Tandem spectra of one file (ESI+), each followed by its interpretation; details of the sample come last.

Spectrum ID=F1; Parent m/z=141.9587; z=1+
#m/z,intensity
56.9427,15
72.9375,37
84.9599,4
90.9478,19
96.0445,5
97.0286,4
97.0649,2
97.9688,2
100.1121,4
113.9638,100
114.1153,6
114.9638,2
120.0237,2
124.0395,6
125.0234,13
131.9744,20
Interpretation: Likely inorganic or metal-containing ion. (p = 0.80). Observed at 1.6 min.

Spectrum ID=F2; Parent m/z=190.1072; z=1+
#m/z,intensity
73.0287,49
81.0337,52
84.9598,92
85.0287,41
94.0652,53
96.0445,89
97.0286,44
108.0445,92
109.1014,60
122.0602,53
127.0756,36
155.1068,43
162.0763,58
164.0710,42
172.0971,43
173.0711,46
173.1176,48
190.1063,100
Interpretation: Losses from the precursor: H2O to 172.0971, C2H4 to 162.0763. By mass alone: 172.0971 C8H14NO3+, 162.0763 C6H12NO4+, 127.0756 C7H11O2+, 85.0287 C4H5O2+, 73.0287 C3H5O2+. Observed at 1.6 min.

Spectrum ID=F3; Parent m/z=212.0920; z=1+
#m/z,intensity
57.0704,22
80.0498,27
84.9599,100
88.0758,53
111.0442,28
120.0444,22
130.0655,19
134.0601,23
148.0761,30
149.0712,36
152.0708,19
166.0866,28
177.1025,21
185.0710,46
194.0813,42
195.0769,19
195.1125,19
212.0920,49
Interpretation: Losses from the precursor: H2O to 194.0813, CH2O2 to 166.0866, CH2O2 + H2O to 148.0761, C5H8O4 to 80.0498. By mass alone: 166.0866 C9H12NO2+, 152.0708 C8H10NO2+, 111.0442 C6H7O2+, 88.0758 C4H10NO+, 80.0498 C5H6N+. Observed at 1.6 min.

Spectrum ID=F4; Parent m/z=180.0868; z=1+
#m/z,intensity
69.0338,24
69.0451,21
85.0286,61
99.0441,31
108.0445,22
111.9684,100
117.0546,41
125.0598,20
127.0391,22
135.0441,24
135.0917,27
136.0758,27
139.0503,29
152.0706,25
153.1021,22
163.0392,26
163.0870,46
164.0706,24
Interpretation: Ion formula probably C6H14NO5+. Much of the strong signal is not assigned to this ion. Observed at 1.7 min.

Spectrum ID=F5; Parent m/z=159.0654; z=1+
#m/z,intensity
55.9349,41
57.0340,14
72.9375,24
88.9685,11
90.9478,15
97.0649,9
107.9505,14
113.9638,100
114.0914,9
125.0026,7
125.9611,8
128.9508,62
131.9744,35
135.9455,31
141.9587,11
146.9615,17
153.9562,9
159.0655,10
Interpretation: Ion formula probably C7H11O4+. Possibly formed in the source. Much of the strong signal is not assigned to this ion. Observed at 1.7 min.

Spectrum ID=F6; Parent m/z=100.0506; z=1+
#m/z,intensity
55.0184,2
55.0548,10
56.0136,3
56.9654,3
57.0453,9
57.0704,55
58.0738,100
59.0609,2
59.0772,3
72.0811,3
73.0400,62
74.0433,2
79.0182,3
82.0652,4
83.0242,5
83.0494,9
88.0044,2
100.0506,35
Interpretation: C3H6N3O+; most likely C3H5N3O as [M+H]+. No structure assigned. Much of the strong signal is not assigned to this ion. Observed at 1.8 min.

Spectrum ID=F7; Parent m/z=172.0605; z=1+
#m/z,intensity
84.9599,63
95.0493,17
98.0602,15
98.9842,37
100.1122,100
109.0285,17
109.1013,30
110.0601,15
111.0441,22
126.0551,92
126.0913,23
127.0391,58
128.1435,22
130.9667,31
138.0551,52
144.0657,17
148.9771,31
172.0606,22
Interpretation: Ion formula C7H10NO4+; adduct and structure open. A better scan would help confirm this. Observed at 1.8 min.

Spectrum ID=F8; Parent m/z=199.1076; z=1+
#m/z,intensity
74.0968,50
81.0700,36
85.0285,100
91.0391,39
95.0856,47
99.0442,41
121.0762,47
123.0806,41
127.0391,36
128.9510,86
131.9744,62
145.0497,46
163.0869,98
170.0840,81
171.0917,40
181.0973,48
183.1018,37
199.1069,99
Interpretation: Losses from the precursor: H2O to 181.0973, 2 H2O to 163.0869. By mass alone: 127.0391 C6H7O3+, 123.0806 C8H11O+, 121.0762 C7H9N2+, 99.0442 C5H7O2+, 95.0856 C7H11+, 91.0391 C3H7O3+, 85.0285 C4H5O2+, 81.0700 C6H9+, 74.0968 C4H12N+. Observed at 1.8 min.

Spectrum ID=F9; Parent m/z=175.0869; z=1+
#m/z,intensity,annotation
57.0704,12,
68.0499,12,C4H6N+ loss of C6H5NO
80.0497,73,C5H6N+ loss of C5H5NO
81.0338,18,C5H5O+ loss of C5H6N2
108.0445,22,C6H6NO+ loss of C4H5N
109.0283,10,
112.0759,11,
125.0026,15,
126.0550,18,
128.9507,16,
131.0604,9,C8H7N2+ loss of C2H4O
141.0910,19,
147.0920,9,C9H11N2+ loss of CO
148.0759,21,C9H10NO+ loss of HCN
149.0236,21,
149.0710,11,C8H9N2O+ loss of C2H2
158.0811,16,
175.0868,100,C10H11N2O+ (precursor)
Interpretation: Ion formula probably C10H11N2O+. (p = 0.81). Observed at 1.9 min.

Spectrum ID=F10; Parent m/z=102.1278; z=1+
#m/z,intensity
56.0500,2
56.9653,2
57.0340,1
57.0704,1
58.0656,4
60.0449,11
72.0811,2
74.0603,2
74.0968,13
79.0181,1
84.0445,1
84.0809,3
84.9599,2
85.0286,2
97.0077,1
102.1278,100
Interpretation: C6H16N+; most likely C6H15N as [M+H]+. No structure assigned. Observed at 1.9 min.

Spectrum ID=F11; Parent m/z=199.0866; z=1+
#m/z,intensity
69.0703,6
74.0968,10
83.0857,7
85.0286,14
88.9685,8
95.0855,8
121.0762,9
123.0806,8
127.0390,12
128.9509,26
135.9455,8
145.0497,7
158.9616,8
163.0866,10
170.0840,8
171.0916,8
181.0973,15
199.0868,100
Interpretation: Losses from the precursor: CO to 171.0916. By mass alone: 171.0916 C11H11N2+, 121.0762 C7H9N2+, 95.0855 C7H11+, 83.0857 C6H11+, 74.0968 C4H12N+, 69.0703 C5H9+. Observed at 1.9 min.

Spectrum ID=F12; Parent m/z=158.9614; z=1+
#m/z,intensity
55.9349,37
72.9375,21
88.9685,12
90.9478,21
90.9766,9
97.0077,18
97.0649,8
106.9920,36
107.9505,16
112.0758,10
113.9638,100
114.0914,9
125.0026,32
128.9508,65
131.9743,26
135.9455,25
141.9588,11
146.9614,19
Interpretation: Likely inorganic or metal-containing ion. (p = 0.80). Observed at 1.9 min.

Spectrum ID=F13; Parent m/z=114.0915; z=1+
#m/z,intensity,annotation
58.0656,6,C3H8N+ loss of C3H4O
60.0449,9,C2H6NO+ loss of C4H6
68.0499,5,C4H6N+ loss of C2H6O
69.0338,11,C4H5O+ loss of C2H7N
69.0702,11,C5H9+ loss of CH3NO
70.0655,5,C4H8N+ loss of C2H4O
71.0294,4,
72.0812,23,C4H10N+ loss of C2H2O
72.9375,36,
79.0544,7,C6H7+ loss of H2O + NH3
86.0602,8,C4H8NO+ loss of C2H4
87.0442,5,
90.9479,13,
96.0444,6,
96.0808,14,C6H10N+ loss of H2O
97.0649,3,C6H9O+ loss of NH3
98.0966,4,
114.0915,100,C6H12NO+ (precursor)
Interpretation: C6H12NO+; most likely C6H11NO as [M+H]+. No structure assigned. (p = 0.79). Observed at 1.9 min.
Ranked candidates for C6H11NO [M+H]+: Caprolactam, OC1=NCCCCC1: 13%; 3-iminohexan-2-one, CCCC(=N)C(C)=O: 5%; something else: 82%

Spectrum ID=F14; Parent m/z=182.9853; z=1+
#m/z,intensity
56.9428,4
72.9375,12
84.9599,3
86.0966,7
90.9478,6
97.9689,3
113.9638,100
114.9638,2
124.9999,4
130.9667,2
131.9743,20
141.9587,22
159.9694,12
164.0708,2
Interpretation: Likely inorganic or metal-containing ion. (p = 0.80). Observed at 1.9 min.

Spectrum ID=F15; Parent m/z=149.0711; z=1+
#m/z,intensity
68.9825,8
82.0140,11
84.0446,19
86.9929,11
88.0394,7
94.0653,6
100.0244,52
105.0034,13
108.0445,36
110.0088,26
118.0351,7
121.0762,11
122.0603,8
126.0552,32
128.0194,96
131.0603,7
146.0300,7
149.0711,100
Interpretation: Ion formula C8H9N2O+; adduct and structure open. This ion alone may not settle the call. Much of the strong signal is not assigned to this ion. Observed at 1.9 min.

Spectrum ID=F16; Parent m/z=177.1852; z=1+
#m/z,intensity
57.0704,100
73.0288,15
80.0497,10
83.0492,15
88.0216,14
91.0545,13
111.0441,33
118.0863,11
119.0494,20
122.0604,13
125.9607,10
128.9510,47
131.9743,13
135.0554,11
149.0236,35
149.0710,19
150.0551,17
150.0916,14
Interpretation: Ion formula probably C10H25O2+. A better scan would help confirm this. Observed at 1.9 min.

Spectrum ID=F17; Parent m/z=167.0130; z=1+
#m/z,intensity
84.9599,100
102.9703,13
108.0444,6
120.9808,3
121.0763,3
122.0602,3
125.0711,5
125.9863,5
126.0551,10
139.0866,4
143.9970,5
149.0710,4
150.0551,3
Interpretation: Reads as calcium adduct ion (CaC5H7N2O2+). (p = 0.65). Observed at 1.9 min.

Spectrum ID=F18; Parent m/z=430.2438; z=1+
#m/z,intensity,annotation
67.0547,4,
68.0713,4,
81.0702,10,C6H9+
84.0810,10,C5H10N+ tetrahydropyridinium (piperidine type)
90.9766,8,
91.8910,4,
99.0442,5,C5H7O2+
100.1283,4,
102.0915,13,C5H12NO+
115.0390,14,C5H7O3+ (*C(=O)CCC(=O)OC)
120.1023,4,
123.1169,29,C9H15+
125.1671,4,
159.0656,33,C7H11O4+ (*CCOC(=O)CCC(=O)OC)
216.1234,100,C10H18NO4+
217.1267,14,
315.6992,5,
430.2433,14,C21H36NO8+ (precursor)
Interpretation: Likely COC(=O)CCC(=O)OCCN1C(C)(C)CC(OC(=O)CCC(=O)OC)CC1(C)C (C21H35NO8, [M+H]+). (p = 0.76). Observed at 2.0 min.
Ranked candidates for C21H35NO8 [M+H]+: COC(=O)CCC(=O)OCCN1C(C)(C)CC(OC(=O)CCC(=O)OC)CC1(C)C: 76%; something else: 24%

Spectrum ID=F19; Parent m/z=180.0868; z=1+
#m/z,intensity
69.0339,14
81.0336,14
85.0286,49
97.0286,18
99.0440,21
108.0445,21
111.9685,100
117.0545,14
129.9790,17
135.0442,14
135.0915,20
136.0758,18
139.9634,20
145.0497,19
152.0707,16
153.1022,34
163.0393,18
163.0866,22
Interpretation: Ion formula probably C6H14NO5+. Much of the strong signal is not assigned to this ion. Observed at 2.0 min.

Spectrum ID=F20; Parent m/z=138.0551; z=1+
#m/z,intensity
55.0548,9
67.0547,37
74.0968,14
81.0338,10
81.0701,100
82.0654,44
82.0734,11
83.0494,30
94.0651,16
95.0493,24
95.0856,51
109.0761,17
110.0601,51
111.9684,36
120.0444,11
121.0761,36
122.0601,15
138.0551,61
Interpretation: Ion formula C7H8NO2+; adduct and structure open. Observed at 2.1 min.

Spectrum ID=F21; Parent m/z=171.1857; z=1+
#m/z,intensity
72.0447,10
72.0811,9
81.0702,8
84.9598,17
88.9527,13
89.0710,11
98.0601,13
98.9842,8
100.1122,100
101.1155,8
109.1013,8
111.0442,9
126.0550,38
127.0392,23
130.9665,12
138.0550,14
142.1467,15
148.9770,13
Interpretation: C10H23N2+; most likely C10H22N2 as [M+H]+. No structure assigned. Much of the strong signal is not assigned to this ion. Observed at 2.1 min.

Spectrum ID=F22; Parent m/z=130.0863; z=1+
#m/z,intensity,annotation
67.0546,23,C5H7+ loss of CH5NO2
82.0653,11,C5H8N+ loss of CH4O2
83.0493,18,C5H7O+ loss of CH5NO
84.0446,24,C4H6NO+ loss of C2H6O
84.0810,62,C5H10N+ loss of CH2O2
85.0285,12,C4H5O2+ loss of C2H7N
86.0601,14,C4H8NO+ loss of C2H4O
87.0042,16,
88.0759,16,C4H10NO+ loss of C2H2O
88.9527,58,
95.0491,13,C6H7O+ loss of H2O + NH3
97.0077,19,
102.0915,19,C5H12NO+ loss of CO
107.9506,11,
112.0758,49,C6H10NO+ loss of H2O
113.0598,11,C6H9O2+ loss of NH3
113.9637,15,
130.0864,100,C6H12NO2+ (precursor)
Interpretation: C6H12NO2+; most likely C6H11NO2 as [M+H]+. No structure assigned. (p = 0.82). Observed at 2.1 min.

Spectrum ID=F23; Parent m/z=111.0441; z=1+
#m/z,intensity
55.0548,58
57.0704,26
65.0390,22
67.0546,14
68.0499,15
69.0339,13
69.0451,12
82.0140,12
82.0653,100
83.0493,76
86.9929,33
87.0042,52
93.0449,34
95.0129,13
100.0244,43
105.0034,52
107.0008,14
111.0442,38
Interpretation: C6H7O2+; most likely C6H6O2 as [M+H]+. No structure assigned. Observed at 2.2 min.

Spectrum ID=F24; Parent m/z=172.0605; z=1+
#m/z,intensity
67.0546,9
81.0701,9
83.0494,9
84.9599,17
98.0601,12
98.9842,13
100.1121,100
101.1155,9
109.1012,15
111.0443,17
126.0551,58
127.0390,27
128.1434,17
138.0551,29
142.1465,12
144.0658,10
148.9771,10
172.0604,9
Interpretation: Ion formula C7H10NO4+; adduct and structure open. A better scan would help confirm this. Observed at 2.2 min.

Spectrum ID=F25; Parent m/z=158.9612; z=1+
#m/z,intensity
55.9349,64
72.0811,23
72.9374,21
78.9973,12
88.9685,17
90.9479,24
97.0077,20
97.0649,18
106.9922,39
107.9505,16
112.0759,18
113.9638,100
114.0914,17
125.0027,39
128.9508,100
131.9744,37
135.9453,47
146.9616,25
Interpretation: Likely inorganic or metal-containing ion. (p = 0.80). Observed at 2.3 min.

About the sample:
Source: Homo sapiens
Instrument: Q Exactive
Material: human milk
